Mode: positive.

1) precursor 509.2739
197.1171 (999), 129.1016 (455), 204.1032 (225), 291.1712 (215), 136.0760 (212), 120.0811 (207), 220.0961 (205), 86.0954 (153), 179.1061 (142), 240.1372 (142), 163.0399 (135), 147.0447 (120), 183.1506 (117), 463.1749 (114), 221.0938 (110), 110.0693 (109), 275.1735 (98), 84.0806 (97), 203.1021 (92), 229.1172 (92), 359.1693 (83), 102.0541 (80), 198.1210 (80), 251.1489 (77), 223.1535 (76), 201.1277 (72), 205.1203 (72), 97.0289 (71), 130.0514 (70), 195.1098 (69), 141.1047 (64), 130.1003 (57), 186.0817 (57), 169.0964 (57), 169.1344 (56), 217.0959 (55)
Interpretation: Small ions: 136.0760 C8H10NO+, 120.0811 C8H10N+, 102.0541 C4H8NO2+, 86.0954 C5H12N+, 84.0806 C5H10N+. Often a marker: 136.0760 (tyrosine immonium), 120.0811 (phenylalanine immonium), 86.0954 (leucine or isoleucine immonium); isomers are possible. Elutes at 195 s.

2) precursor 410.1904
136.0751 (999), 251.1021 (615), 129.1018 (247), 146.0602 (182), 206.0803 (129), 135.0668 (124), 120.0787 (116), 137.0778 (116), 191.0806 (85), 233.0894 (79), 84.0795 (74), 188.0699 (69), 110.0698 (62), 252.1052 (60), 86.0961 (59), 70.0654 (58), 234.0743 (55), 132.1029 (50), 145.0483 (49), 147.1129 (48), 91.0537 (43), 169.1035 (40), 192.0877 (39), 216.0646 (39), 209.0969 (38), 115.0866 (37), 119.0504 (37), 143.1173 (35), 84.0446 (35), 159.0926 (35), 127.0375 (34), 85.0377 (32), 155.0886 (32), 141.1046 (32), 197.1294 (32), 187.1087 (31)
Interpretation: Likely formula C19H27N3O7 ([M+H]+, ion C19H28N3O7+). (p = 0.97). Elutes at 197 s.
Ranked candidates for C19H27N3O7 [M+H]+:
- Asp-Tyr-Ile, CCC(C)C(NC(=O)C(Cc1ccc(O)cc1)NC(=O)C(N)CC(=O)O)C(=O)O, p=0.10
- Asp-Tyr-Leu, CC(C)CC(NC(=O)C(Cc1ccc(O)cc1)NC(=O)C(N)CC(=O)O)C(=O)O, p=0.09
- none of these, p=0.81

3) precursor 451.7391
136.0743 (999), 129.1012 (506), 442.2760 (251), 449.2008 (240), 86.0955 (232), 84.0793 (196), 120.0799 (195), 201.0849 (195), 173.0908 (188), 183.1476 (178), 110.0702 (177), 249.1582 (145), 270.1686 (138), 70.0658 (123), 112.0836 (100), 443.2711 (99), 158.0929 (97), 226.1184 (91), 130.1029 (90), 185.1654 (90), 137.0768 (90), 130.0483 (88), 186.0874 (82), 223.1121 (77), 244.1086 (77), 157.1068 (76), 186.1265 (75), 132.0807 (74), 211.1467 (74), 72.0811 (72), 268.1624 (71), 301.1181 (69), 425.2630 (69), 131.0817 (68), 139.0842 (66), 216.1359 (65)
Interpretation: Small ions: 173.0908 C7H13N2O3+, 120.0799 C8H10N+, 110.0702 C5H8N3+, 86.0955 C5H12N+, 84.0793 C5H10N+. Often a marker: 120.0799 (phenylalanine immonium), 110.0702 (histidine immonium), 86.0955 (leucine or isoleucine immonium); isomers are possible. Elutes at 203 s.

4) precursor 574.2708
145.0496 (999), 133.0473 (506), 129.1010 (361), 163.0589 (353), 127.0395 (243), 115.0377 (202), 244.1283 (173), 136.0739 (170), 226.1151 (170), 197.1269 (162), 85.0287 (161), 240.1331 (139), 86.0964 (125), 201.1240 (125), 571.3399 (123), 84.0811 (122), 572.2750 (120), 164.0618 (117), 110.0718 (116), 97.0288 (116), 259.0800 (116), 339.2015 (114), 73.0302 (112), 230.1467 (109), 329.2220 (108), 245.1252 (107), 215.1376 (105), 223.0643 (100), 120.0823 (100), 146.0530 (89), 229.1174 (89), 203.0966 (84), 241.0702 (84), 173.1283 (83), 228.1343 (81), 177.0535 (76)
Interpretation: Best ion formula, uncertain: C23H44NO15+. (p = 0.55). Elutes at 203 s.
Ranked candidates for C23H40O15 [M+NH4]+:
- CCC=CCCOC1OC(COC2OCC(O)C(O)C2O)C(O)C(O)C1OC1OC(CO)C(O)C(O)C1O, p=0.08
- CCC=CCCOC1OC(CO)C(O)C(OC2OC(CO)C(O)C(O)C2O)C1OC1OCC(O)C(O)C1O, p=0.06
- none of these, p=0.86

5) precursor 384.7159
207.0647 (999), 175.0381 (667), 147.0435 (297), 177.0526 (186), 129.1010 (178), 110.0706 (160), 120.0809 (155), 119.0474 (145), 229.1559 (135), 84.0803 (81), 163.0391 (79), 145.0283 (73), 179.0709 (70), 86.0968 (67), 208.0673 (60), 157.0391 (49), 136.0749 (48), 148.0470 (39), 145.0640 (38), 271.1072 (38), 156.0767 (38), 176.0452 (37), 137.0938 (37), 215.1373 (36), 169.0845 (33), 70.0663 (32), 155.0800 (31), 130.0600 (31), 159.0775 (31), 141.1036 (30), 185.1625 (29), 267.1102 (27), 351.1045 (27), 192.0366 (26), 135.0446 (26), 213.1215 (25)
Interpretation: Small ions: 120.0809 C8H10N+, 86.0968 C5H12N+, 84.0803 C5H10N+. Often a marker: 120.0809 (phenylalanine immonium); isomers are possible. Elutes at 205 s.

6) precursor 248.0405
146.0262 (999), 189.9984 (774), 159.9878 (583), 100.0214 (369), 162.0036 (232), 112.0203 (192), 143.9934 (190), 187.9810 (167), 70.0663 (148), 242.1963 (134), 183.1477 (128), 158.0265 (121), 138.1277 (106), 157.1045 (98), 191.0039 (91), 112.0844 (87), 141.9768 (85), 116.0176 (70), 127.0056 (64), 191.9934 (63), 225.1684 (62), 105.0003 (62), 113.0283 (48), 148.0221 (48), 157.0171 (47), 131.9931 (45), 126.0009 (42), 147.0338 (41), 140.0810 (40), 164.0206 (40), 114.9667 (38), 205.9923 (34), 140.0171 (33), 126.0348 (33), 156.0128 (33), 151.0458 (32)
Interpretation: Ranked ion formulas (unconfirmed): C9H14NO3S2+, score 0.14. Elutes at 208 s.

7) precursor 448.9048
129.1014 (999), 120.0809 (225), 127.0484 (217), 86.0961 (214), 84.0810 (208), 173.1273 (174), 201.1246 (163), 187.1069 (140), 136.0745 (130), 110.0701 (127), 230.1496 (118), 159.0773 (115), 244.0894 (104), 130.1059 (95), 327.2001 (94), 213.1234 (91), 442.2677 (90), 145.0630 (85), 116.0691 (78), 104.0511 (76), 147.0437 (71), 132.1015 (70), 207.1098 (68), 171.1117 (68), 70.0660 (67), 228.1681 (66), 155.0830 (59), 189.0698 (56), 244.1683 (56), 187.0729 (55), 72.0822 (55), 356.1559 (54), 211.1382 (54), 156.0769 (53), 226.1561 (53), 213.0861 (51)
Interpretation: Small ions: 120.0809 C8H10N+, 116.0691 C5H10NO2+, 110.0701 C5H8N3+, 86.0961 C5H12N+, 84.0810 C5H10N+. Often a marker: 120.0809 (phenylalanine immonium), 86.0961 (leucine or isoleucine immonium), 84.0810 (lysine or pipecolate immonium); isomers are possible. Elutes at 221 s.

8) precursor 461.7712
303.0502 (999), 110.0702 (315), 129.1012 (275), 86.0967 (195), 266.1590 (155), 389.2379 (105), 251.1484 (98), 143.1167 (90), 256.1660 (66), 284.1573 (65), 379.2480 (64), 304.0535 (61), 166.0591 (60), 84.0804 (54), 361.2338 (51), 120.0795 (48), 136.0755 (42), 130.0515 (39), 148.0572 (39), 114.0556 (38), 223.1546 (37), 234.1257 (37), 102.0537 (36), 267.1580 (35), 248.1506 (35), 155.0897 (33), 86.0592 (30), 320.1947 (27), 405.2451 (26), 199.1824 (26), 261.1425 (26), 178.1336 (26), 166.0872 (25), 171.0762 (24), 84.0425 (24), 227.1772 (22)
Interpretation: Small ions: 110.0702 C5H8N3+, 86.0967 C5H12N+, 84.0804 C5H10N+. Often a marker: 110.0702 (histidine immonium), 86.0967 (leucine or isoleucine immonium); isomers are possible. Elutes at 231 s.

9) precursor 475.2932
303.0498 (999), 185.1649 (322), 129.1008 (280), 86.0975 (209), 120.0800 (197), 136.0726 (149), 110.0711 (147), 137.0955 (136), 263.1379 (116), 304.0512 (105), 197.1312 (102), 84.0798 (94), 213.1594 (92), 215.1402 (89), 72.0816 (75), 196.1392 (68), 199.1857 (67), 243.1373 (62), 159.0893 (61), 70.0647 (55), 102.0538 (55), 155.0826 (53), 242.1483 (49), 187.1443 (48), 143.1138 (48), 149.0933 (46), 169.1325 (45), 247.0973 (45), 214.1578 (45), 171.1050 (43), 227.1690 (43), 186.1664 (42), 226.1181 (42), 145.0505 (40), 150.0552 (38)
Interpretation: Small ions: 120.0800 C8H10N+, 102.0538 C4H8NO2+, 84.0798 C5H10N+, 70.0647 C4H8N+. Often a marker: 120.0800 (phenylalanine immonium); isomers are possible. Elutes at 235 s.

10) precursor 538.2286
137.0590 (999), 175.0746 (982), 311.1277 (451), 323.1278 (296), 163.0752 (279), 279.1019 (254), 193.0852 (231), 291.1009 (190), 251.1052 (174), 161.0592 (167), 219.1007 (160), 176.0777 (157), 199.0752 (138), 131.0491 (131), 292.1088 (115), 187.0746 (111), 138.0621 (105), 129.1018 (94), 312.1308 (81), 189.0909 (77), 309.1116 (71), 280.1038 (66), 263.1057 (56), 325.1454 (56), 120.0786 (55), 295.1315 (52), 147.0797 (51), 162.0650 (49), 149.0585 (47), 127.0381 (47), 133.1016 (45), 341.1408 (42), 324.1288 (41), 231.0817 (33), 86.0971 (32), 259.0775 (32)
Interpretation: [M+NH4]+ of C26H32O11; a weak lead is COc1cc(C2Oc3c(OC)cc(C=CCO)cc3C2COC2OC(CO)C(O)C(O)C2O)ccc1O or something close to it. Likely class: 2-arylbenzofuran flavonoids. (p = 0.51). Elutes at 242 s.
Ranked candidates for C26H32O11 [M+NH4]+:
- Dehydrodiconiferyl alcohol 4-O-beta-D-glucopyranoside, COc1cc(C2Oc3c(OC)cc(C=CCO)cc3C2CO)ccc1OC1OC(CO)C(O)C(O)C1O, p=0.30
- COc1cc(C2Oc3c(OC)cc(C=CCO)cc3C2COC2OC(CO)C(O)C(O)C2O)ccc1O, p=0.05
- COc1cc(C2Oc3c(OC)cc(C=CCOC4OC(CO)C(O)C(O)C4O)cc3C2CO)ccc1O, p=0.05
- none of these, p=0.60

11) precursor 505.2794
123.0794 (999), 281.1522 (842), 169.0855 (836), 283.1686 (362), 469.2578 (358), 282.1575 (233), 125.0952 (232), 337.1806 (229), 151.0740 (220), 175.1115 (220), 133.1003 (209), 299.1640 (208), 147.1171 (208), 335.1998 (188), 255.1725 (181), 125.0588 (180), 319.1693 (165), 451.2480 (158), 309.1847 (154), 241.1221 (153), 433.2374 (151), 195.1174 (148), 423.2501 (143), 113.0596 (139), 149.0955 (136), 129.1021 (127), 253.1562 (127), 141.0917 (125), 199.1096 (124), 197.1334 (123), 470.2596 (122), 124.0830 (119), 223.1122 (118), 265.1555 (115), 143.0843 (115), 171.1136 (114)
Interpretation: Precursor loses 2 H2O to 469.2578, 3 H2O to 451.2480. Small ions: 147.1171 C11H15+, 143.0843 C11H11+, 133.1003 C10H13+, 129.1021 C6H13N2O+, 113.0596 C6H9O2+. Elutes at 255 s.

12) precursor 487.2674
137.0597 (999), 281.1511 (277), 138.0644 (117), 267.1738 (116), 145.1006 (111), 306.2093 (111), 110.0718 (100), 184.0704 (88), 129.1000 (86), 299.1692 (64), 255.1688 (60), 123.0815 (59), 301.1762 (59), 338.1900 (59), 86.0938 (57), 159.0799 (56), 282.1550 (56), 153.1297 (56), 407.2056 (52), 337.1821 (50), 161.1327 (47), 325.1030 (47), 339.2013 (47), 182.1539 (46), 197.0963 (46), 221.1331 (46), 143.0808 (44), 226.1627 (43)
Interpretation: Best ion formula, uncertain: C28H39O7+. (p = 0.80). Elutes at 258 s.

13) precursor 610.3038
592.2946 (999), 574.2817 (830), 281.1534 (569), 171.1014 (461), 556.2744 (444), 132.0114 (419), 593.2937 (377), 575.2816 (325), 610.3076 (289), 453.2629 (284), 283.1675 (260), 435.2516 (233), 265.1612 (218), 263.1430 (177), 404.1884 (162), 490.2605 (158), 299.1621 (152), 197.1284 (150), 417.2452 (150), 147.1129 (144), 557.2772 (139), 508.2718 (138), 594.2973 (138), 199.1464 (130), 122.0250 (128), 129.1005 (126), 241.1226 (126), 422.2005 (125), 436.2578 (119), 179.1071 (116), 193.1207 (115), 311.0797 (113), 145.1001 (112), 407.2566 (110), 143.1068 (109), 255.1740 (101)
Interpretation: Precursor loses 2 H2O to 574.2817. Small ions: 171.1014 C9H15O3+, 145.1001 C11H13+, 143.1068 C8H15O2+. Elutes at 260 s.

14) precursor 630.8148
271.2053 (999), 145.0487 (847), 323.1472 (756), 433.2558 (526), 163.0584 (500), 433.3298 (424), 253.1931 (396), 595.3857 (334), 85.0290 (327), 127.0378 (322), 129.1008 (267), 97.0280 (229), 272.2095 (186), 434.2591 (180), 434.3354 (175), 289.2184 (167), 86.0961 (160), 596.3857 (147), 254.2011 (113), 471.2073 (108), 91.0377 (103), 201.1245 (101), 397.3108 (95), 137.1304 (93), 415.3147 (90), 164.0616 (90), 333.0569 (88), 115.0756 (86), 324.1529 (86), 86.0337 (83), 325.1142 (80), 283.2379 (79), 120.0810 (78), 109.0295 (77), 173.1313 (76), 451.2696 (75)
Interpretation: Small ions: 120.0810 C8H10N+, 115.0756 C6H11O2+, 91.0377 C3H7O3+, 86.0961 C5H12N+, 85.0290 C4H5O2+. Often a marker: 86.0961 (leucine or isoleucine immonium); isomers are possible. Elutes at 261 s.

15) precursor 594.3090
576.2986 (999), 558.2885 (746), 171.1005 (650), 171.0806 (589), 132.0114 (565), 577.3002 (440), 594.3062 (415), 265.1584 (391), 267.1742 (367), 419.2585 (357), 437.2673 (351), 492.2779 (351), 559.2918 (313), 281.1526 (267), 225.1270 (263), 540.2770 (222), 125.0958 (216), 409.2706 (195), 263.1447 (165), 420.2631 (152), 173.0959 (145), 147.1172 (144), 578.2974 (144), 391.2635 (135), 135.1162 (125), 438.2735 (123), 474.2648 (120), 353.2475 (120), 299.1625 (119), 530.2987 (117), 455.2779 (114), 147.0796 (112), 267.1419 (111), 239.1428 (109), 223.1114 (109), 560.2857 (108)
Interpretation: Ranked ion formulas (unconfirmed): C31H48NO8S+, score 0.30. Precursor loses H2O to 576.2986, 2 H2O to 558.2885, 3 H2O to 540.2770. Small ions: 135.1162 C10H15+, 125.0958 C8H13O+. Elutes at 271 s.

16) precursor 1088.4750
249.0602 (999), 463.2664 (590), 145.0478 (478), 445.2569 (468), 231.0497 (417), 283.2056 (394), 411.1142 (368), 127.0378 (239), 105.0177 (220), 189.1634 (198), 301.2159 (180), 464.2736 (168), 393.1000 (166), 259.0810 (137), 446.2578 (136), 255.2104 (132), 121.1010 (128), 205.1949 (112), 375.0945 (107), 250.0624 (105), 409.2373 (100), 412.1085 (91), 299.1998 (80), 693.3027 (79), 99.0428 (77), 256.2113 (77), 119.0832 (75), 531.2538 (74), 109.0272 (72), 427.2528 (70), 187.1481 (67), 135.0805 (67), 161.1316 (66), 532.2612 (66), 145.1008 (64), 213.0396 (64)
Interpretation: Small ions: 161.1316 C12H17+, 145.1008 C11H13+, 135.0805 C9H11O+, 121.1010 C9H13+, 105.0177 C3H5O4+. Elutes at 280 s.

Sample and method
Source given for the study: food metagenome
MS platform: maXis
Extract: ethanol-water (19:1)
Method: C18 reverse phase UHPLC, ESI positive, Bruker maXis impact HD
Material: Salsa_verde_or_salsa_green
Food category: food_source_plant
Setting: solid material, frozen
Data set: GFOP - Food - Beverage - Data set 1
Repository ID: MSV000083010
